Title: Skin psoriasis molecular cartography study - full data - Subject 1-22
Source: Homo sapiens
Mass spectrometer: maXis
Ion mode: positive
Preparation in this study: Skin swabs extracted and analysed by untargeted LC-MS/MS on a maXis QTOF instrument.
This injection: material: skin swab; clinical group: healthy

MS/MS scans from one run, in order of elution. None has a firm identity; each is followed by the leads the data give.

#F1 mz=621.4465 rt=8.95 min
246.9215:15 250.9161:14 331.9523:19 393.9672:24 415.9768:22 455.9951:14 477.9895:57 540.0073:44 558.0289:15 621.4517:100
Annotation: Ion formula probably C38H62NaO5+. This ion alone may not settle the call. Much of the strong signal is not assigned to this ion.

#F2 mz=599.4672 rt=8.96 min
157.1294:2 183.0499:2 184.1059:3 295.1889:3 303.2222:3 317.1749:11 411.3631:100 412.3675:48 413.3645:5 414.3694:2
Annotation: C38H63O5+; most likely C38H62O5 as [M+H]+. No structure assigned. (p = 0.72).
Ranked candidates for C38H62O5 [M+H]+: CCC(CCC(C)C1CCC2C3C(=O)C=C4CC(OC(=O)CCCCCCCC(=O)O)CCC4(C)C3CCC12C)C(C)C (in silico): 15%; something else: 85%

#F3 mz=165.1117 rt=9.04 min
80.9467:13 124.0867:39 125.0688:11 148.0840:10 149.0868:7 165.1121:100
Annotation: Ion formula probably C6H14N4Na+. This scan alone may not settle the call. (p = 0.71)

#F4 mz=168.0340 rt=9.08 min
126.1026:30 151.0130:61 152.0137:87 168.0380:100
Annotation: Ion formula probably C5H6N5S+. This scan alone may not settle the call.

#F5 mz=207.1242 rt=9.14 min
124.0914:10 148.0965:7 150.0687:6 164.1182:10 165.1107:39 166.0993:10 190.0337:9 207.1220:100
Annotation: Precursor loses HNCO to 164.1182. The ion is C10H15N4O+. This scan alone may not settle the call.

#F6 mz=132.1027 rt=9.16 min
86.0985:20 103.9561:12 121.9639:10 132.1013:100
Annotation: Ion formula probably C6H14NO2+.

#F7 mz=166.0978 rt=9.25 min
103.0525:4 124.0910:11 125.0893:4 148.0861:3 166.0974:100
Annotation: Precursor loses H2O to 148.0861. Ion formula probably C8H12N3O+. This scan alone may not settle the call.

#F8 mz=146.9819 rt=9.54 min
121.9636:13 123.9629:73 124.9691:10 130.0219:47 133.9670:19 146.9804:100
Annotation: Reads as inorganic or metal-containing ion. This scan alone may not settle the call. (p = 0.57)

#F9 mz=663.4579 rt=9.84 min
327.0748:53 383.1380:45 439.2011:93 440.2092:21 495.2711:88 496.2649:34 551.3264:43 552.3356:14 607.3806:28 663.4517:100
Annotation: [M+H]+ of C42H63O4P, probably Tris(2,4-di-tert-butylphenyl)phosphate, CC(C)(C)c1ccc(OP(=O)(Oc2ccc(C(C)(C)C)cc2C(C)(C)C)Oc2ccc(C(C)(C)C)cc2C(C)(C)C)c(C(C)(C)C)c1.

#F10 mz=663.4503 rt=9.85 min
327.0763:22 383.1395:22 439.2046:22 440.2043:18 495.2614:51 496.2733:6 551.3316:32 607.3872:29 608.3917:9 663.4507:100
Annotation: Precursor loses C4H8 to 607.3872. [M+H]+ of C42H63O4P, probably Tris(2,4-di-tert-butylphenyl)phosphate, CC(C)(C)c1ccc(OP(=O)(Oc2ccc(C(C)(C)C)cc2C(C)(C)C)Oc2ccc(C(C)(C)C)cc2C(C)(C)C)c(C(C)(C)C)c1. Likely class: Organic phosphoric acids and derivatives. (p = 0.86).
Ranked candidates for C42H63O4P [M+H]+: Tris(2,4-di-tert-butylphenyl)phosphate, CC(C)(C)c1ccc(OP(=O)(Oc2ccc(C(C)(C)C)cc2C(C)(C)C)Oc2ccc(C(C)(C)C)cc2C(C)(C)C)c(C(C)(C)C)c1: 86%; something else: 14%

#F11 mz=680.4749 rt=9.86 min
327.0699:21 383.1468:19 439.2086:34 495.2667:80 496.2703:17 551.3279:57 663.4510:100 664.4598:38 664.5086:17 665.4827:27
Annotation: Precursor loses NH3 to 663.4510. [M+NH4]+ of C42H63O4P, probably Tris(2,4-di-tert-butylphenyl)phosphate, CC(C)(C)c1ccc(OP(=O)(Oc2ccc(C(C)(C)C)cc2C(C)(C)C)Oc2ccc(C(C)(C)C)cc2C(C)(C)C)c(C(C)(C)C)c1. This scan alone may not settle the call. (p = 0.72).
Ranked candidates for C42H63O4P [M+NH4]+: Tris(2,4-di-tert-butylphenyl)phosphate, CC(C)(C)c1ccc(OP(=O)(Oc2ccc(C(C)(C)C)cc2C(C)(C)C)Oc2ccc(C(C)(C)C)cc2C(C)(C)C)c(C(C)(C)C)c1: 72%; something else: 28%

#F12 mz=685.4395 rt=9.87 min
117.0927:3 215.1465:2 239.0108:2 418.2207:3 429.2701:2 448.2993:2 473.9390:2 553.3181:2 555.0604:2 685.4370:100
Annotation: Ion formula probably C42H63NaO4P+. This ion alone may not settle the call.

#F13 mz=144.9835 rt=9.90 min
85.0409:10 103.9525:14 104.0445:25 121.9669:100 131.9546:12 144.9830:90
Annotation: Ion formula probably C5H2N2NaS+. This scan alone may not settle the call. Much of the strong signal is not assigned to this ion.

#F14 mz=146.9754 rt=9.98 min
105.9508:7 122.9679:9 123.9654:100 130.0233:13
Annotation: Reads as inorganic or metal-containing ion. (p = 0.80)
